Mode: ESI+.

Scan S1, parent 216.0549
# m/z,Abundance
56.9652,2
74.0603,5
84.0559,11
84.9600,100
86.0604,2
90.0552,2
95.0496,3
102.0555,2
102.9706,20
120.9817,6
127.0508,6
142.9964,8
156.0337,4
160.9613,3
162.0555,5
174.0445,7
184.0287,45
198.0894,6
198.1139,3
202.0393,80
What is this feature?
Likely calcium adduct ion: CaC7H14NO4+. Confidence 0.68. Retention 203 s.

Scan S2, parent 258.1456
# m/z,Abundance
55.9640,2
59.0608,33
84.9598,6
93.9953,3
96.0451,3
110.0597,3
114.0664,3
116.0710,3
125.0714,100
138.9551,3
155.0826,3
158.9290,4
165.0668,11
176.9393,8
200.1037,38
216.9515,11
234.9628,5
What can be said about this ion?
Candidate ion formulas, none certain: C11H20N3O4+ (score 0.88, explains 59%). Top candidate: [M+H]+ of C11H19N3O4. Under C11H20N3O4+: main product ions: 200.1037 C8H14N3O3+, 165.0668 C8H9N2O2+, 125.0714 C6H9N2O+, 59.0608 C2H7N2+. Retention 204 s.

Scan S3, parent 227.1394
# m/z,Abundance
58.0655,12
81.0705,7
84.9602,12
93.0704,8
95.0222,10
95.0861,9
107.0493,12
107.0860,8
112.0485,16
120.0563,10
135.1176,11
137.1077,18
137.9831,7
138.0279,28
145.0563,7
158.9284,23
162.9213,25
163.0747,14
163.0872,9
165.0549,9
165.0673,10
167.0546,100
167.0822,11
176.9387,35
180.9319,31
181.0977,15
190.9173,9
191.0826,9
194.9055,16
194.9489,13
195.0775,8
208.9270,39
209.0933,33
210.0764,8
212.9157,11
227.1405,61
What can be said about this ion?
Ion formula probably C11H19N2O3+. This ion alone may not settle the call. Much of the strong signal is not assigned to this ion. Retention 204 s.

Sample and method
MS platform: Q Exactive
Preparation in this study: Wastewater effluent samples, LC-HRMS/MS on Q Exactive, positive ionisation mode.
This injection: material: wastewater effluent; method: positive mode LC-MS/MS Q Exactive
Study: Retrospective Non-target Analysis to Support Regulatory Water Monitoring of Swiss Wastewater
